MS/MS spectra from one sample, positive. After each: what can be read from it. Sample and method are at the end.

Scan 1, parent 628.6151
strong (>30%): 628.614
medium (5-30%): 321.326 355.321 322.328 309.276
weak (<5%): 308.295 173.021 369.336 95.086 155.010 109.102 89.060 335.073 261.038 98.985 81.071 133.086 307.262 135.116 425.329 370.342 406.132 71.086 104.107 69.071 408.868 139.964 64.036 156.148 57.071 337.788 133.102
Tentative composition C41H78N3O+. A better scan would help confirm this. Elutes at 16.2 min.

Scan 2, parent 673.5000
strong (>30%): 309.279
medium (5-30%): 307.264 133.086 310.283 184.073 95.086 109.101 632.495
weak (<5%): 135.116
Low-mass fragments fit 109.101 C8H13+, 95.086 C7H11+. Elutes at 16.3 min.

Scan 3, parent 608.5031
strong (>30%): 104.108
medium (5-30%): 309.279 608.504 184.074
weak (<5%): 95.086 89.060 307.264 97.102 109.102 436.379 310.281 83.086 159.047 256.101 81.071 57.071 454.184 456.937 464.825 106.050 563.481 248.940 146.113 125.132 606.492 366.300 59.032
Likely the lipid LPC O-25:0 (C33H70NO6P, [M+H]+). Estimated probability 0.83. Elutes at 16.3 min.
Fragment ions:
  95.086 C7H11+
  97.102 C7H13+
  104.108 C5H14NO+
  184.074 C5H15NO4P+
  307.264 C20H35O2+
  309.279 C20H37O2+
  608.504 C33H71NO6P+ precursor

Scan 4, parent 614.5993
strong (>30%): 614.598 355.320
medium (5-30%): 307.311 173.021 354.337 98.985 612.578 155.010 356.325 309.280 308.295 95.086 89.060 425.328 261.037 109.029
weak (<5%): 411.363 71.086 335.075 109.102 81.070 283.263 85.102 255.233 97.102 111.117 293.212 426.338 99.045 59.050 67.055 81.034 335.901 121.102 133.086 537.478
Low-mass fragments fit 109.102 C8H13+, 109.029 C6H5O2+, 95.086 C7H11+, 89.060 C4H9O2+, 85.102 C6H13+, 81.070 C6H9+, 71.086 C5H11+. Elutes at 16.4 min.

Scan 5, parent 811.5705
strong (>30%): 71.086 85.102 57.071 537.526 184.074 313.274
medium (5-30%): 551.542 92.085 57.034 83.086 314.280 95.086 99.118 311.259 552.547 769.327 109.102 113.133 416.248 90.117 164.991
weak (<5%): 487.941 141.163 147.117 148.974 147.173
Low-mass fragments fit 113.133 C8H17+, 109.102 C8H13+, 99.118 C7H15+, 95.086 C7H11+, 85.102 C6H13+, 83.086 C6H11+, 71.086 C5H11+, 57.071 C4H9+, 57.034 C3H5O+. Elutes at 16.4 min.

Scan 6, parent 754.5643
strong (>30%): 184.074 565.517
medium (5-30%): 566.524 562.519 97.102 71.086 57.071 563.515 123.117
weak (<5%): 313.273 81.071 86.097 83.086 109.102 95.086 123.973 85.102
Low-mass fragments fit 123.117 C9H15+, 97.102 C7H13+, 71.086 C5H11+, 57.071 C4H9+. Elutes at 16.4 min.

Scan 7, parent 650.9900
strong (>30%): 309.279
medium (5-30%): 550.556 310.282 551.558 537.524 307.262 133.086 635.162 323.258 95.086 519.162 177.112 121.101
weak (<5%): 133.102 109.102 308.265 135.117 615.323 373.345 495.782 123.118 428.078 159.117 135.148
Low-mass fragments fit 121.101 C9H13+, 95.086 C7H11+. Elutes at 16.4 min.

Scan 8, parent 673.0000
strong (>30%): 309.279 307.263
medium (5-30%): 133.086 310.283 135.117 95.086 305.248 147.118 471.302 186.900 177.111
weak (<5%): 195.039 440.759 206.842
Low-mass fragments fit 147.118 C11H15+, 135.117 C10H15+, 95.086 C7H11+. Elutes at 16.5 min.

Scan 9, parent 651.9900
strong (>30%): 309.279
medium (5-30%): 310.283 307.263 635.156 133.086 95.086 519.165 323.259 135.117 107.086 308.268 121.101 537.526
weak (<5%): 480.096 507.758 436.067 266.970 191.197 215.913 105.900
Low-mass fragments fit 135.117 C10H15+, 121.101 C9H13+, 107.086 C8H11+, 95.086 C7H11+. Elutes at 16.5 min.

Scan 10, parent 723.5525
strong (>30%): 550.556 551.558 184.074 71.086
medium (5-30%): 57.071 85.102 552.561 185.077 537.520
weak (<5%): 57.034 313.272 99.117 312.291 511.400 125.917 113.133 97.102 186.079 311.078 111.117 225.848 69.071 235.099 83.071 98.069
Low-mass fragments fit 85.102 C6H13+, 71.086 C5H11+, 57.071 C4H9+. Elutes at 16.5 min.

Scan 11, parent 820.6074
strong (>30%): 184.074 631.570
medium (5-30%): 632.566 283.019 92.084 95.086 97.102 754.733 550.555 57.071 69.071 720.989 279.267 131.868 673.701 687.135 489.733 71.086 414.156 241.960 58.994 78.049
Tentative composition C44H87NO10P+. Estimated probability 0.61. Elutes at 16.5 min.
Fragment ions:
  57.071 C4H9+
  69.071 C5H9+
  71.086 C5H11+
  95.086 C7H11+
  97.102 C7H13+
  184.074 C5H15NO4P+
  631.570 C41H75O4+ (loss of C3H12NO6P)
  632.566 C40H74NO4+ (loss of C4H13O6P)

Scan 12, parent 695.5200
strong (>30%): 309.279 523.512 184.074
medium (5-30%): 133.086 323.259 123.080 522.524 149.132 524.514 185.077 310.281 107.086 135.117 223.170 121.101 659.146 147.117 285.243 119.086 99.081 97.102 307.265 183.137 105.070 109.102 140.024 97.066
Low-mass fragments fit 149.132 C11H17+, 147.117 C11H15+, 135.117 C10H15+, 121.101 C9H13+, 119.086 C9H11+, 109.102 C8H13+, 107.086 C8H11+, 105.070 C8H9+, 99.081 C6H11O+, 97.102 C7H13+, 97.066 C6H9O+. Elutes at 16.6 min.

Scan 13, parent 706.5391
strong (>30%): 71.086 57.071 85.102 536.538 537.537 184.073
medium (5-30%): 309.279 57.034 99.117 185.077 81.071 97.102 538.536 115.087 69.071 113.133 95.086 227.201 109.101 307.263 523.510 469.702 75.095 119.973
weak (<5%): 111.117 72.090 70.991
Likely the lipid PE 33:0 (C38H76NO8P, [M+H]+). Estimated probability 0.86. Elutes at 16.6 min.
Fragment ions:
  57.034 C3H5O+
  57.071 C4H9+
  69.071 C5H9+
  71.086 C5H11+
  81.071 C6H9+
  85.102 C6H13+
  95.086 C7H11+
  97.102 C7H13+
  99.117 C7H15+
  109.101 C8H13+
  111.117 C8H15+
  113.133 C8H17+
  184.073 C5H15NO4P+
  227.201 C14H27O2+
  307.263 C20H35O2+
  309.279 C20H37O2+
  523.510 C34H67O3+ (loss of C4H10NO5P)

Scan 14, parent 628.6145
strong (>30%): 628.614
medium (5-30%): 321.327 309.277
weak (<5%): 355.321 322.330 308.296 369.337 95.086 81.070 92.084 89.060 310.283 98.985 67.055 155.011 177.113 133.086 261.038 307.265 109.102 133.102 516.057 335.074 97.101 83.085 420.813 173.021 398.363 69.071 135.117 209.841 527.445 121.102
Tentative composition C41H78N3O+. Estimated probability 0.70. Elutes at 16.6 min.
Structure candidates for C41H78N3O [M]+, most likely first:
  CCCCCCCCC=CCCCCCCCC(=O)NCC[N+]1(C)CCN=C1CCCCCCCC=CCCCCCCCC 0.50
  not listed 0.50
Fragment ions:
  67.055 C5H7+
  81.070 C6H9+
  95.086 C7H11+
  308.296 C20H38NO+
  321.327 C21H41N2+
  628.614 C41H78N3O+ precursor

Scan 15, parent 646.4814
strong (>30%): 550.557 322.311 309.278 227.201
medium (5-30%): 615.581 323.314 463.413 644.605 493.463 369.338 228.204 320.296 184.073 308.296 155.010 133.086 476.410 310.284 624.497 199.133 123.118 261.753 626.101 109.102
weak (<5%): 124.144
Tentative composition C37H69KNO5+. This ion alone may not settle the call. Elutes at 16.6 min.

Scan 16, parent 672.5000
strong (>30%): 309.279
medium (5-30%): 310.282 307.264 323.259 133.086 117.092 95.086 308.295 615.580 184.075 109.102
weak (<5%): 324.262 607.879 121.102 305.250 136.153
Low-mass fragments fit 117.092 C6H13O2+, 109.102 C8H13+, 95.086 C7H11+. Elutes at 16.7 min.

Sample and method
Species: Theonella swinhoei
MS platform: Q Exactive
Preparation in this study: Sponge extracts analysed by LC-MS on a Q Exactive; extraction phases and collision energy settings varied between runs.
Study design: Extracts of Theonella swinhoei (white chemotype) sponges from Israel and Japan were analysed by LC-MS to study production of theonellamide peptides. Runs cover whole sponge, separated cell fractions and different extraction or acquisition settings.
Extract: 2-phase extraction
Title: Theonella swinhoei (white chemotype)
